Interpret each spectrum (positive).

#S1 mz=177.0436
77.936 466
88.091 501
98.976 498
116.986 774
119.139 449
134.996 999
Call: Reads as calcium adduct ion (CaC5H13O4+). It comes off at 3.3 min.

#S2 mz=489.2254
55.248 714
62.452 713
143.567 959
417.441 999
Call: Composition C28H34NaO6+; not identified further. Another ion of the same compound would help confirm this. Much of the strong signal is not assigned to this ion. It comes off at 3.3 min.

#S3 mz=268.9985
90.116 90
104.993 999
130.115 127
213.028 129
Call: Reads as salt cluster ion (C6H9O6Na4+). A better scan would help confirm this. It comes off at 3.1 min.

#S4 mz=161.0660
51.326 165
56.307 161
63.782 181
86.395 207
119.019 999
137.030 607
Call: Reads as magnesium adduct ion (MgC5H13O4+). It comes off at 3.4 min.

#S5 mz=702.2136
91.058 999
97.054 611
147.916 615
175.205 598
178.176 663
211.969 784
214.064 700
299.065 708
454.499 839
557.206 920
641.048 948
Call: Likely siloxane background ion. A better scan would help confirm this. It comes off at 3.4 min.

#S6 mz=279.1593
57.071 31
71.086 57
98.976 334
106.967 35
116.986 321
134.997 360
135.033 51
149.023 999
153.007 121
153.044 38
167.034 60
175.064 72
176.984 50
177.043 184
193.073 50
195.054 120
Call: Best ion formula, uncertain: C16H23O4+. The call may need more than this one scan. Much of the strong signal is not assigned to this ion. The spectrum may be mixed. It comes off at 3.3 min.

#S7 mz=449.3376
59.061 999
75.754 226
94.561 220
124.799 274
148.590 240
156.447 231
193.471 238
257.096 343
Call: Best ion formula, uncertain: C26H45N2O4+. A better scan would help confirm this. Much of the strong signal is not assigned to this ion. It comes off at 3.3 min.

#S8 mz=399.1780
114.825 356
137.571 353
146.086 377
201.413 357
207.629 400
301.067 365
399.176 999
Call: Composition C21H28NaO6+; not identified further. Another ion of the same compound would help confirm this. Much of the strong signal is not assigned to this ion. It comes off at 3.3 min.

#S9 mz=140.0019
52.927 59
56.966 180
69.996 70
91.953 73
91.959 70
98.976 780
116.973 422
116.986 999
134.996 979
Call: Likely inorganic or metal-containing ion. It comes off at 3.2 min.

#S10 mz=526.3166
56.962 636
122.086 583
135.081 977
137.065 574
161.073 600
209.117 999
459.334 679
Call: Composition C31H44NO6+; not identified further. A better scan would help confirm this. Much of the strong signal is not assigned to this ion. It comes off at 3.4 min.

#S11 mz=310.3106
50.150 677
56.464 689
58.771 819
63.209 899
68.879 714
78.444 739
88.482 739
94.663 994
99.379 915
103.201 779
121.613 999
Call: Best ion formula, uncertain: C20H40NO+. A better scan would help confirm this. Much of the strong signal is not assigned to this ion. It comes off at 3.3 min.

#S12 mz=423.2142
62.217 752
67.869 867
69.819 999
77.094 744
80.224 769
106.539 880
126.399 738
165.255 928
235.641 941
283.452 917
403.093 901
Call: Composition C24H32NaO5+; not identified further. Another ion of the same compound would help confirm this. Much of the strong signal is not assigned to this ion. It comes off at 3.2 min.

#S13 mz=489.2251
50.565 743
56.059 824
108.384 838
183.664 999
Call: Composition C28H34NaO6+; not identified further. Another ion of the same compound would help confirm this. Much of the strong signal is not assigned to this ion. It comes off at 3.2 min.

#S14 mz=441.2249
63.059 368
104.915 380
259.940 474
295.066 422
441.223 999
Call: Composition C24H34NaO6+; not identified further. Another ion of the same compound would help confirm this. Much of the strong signal is not assigned to this ion. It comes off at 3.4 min.

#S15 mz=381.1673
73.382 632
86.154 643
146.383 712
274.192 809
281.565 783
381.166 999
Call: Composition C21H26NaO5+; not identified further. Another ion of the same compound would help confirm this. Much of the strong signal is not assigned to this ion. It comes off at 3.4 min.

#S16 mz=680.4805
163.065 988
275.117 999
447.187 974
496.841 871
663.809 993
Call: Composition C42H67NO4P+; not identified further. Another ion of the same compound would help confirm this. Much of the strong signal is not assigned to this ion. It comes off at 3.2 min.

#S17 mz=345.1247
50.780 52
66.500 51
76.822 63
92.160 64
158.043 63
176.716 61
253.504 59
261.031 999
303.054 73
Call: Best ion formula, uncertain: C19H22O4P+. It comes off at 3.3 min.
Peaks:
- 261.031 C13H10O4P+ (loss of C6H12)

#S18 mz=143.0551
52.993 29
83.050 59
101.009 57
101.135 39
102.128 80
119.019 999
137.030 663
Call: Reads as magnesium adduct ion (MgC5H11O3+). It comes off at 3.3 min.

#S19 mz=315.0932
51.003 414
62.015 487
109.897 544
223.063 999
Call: Best ion formula, uncertain: C14H20ClN2O2S+. It comes off at 3.3 min.
Peaks:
- 223.063 C11H12ClN2O+ (loss of C3H8OS)
Candidates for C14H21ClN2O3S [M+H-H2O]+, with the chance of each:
- 0.14 TLCK, Cc1ccc(S(=O)(=O)NC(CCCCN)C(=O)CCl)cc1
- 0.86 something else

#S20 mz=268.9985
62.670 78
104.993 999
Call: Reads as salt cluster ion (C6H9O6Na4+). A better scan would help confirm this. It comes off at 3.3 min.

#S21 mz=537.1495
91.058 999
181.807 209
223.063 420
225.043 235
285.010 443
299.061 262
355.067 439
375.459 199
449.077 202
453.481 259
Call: Likely siloxane background ion. It comes off at 3.4 min.

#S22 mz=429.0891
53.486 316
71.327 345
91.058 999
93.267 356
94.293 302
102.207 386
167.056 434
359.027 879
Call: Likely siloxane background ion. A better scan would help confirm this. It comes off at 3.3 min.

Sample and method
Source: Homo sapiens
Mass spectrometer: Thermo Scientific Q Exactive Orbitrap
Material: cerebrospinal fluid
Clinical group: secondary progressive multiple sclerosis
Time: run-in start (before transplantation)
Method: lipidomics positive mode
Treatment: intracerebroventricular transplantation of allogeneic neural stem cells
This injection: time group: START
Title: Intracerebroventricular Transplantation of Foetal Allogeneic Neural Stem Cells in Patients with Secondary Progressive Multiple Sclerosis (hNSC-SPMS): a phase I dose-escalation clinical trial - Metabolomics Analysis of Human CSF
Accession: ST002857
